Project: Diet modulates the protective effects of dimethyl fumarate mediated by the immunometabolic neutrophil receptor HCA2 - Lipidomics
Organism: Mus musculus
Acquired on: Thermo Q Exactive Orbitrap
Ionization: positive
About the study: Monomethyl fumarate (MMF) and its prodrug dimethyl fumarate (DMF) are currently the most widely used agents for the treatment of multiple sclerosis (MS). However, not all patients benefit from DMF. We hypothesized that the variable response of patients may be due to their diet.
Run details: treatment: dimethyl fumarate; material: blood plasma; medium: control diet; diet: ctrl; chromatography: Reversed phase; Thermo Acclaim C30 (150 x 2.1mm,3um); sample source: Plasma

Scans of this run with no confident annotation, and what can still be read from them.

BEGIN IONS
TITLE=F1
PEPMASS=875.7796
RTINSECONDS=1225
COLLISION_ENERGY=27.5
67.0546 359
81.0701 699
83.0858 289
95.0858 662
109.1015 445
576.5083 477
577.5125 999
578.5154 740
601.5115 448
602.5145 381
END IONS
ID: Ion formula probably C54H103N2O6+. Another ion of the same compound would help confirm this.
Assigned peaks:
67.0546 C5H7+
81.0701 C6H9+
83.0858 C6H11+
95.0858 C7H11+
109.1015 C8H13+
577.5125 C36H67NO4+•
578.5154 C36H68NO4+
601.5115 C38H67NO4+•
602.5145 C38H68NO4+

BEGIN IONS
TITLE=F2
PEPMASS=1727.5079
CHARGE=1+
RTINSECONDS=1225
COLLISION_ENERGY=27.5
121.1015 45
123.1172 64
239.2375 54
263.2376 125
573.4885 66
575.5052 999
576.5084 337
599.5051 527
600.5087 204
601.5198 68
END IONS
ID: Composition C110H200NO12+; not identified further. Another ion of the same compound would help confirm this. Much of the strong signal is not assigned to this ion.

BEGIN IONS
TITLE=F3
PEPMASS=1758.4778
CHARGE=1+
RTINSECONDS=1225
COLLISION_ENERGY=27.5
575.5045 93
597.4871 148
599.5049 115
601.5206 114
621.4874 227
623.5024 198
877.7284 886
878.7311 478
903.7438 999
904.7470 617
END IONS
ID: Ion formula probably C114H197O12+. Another ion of the same compound would help confirm this. Much of the strong signal is not assigned to this ion.

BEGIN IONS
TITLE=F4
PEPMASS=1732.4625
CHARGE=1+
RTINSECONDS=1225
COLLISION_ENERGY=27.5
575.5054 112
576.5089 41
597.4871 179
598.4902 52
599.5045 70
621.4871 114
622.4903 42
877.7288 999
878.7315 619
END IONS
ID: Ion formula probably C110H196NaO12+. Another ion of the same compound would help confirm this. Much of the strong signal is not assigned to this ion.

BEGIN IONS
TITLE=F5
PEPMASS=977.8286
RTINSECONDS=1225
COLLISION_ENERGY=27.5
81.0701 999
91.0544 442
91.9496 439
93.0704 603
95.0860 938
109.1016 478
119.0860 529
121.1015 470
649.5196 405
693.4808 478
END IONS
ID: Ion formula probably C62H109N2O6+. Another ion of the same compound would help confirm this.
Assigned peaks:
81.0701 C6H9+
91.0544 C7H7+
93.0704 C7H9+
95.0860 C7H11+
109.1016 C8H13+
119.0860 C9H11+
121.1015 C9H13+

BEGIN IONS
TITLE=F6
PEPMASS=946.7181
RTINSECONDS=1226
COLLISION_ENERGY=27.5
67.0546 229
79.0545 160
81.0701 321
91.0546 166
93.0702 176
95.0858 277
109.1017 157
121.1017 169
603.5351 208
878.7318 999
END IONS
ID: Likely formula C52H99NO13 ([M+H]+, ion C52H100NO13+). A better scan would help confirm this. The spectrum may be mixed.
Assigned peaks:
67.0546 C5H7+
79.0545 C6H7+
81.0701 C6H9+
91.0546 C7H7+
93.0702 C7H9+
95.0858 C7H11+
109.1017 C8H13+
121.1017 C9H13+
603.5351 C39H71O4+

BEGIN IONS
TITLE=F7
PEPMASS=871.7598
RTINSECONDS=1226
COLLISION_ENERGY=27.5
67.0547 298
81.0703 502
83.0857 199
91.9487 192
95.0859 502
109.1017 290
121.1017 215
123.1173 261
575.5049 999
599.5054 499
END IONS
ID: Ion formula probably C55H100NO6+. The spectrum may be mixed.

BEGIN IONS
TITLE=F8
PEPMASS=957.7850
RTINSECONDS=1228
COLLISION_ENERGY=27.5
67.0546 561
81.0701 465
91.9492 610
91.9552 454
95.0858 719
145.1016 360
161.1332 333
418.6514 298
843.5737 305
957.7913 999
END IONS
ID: Ion formula probably C63H105O6+.
Assigned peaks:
67.0546 C5H7+
81.0701 C6H9+
95.0858 C7H11+
145.1016 C11H13+
161.1332 C12H17+
957.7913 precursor
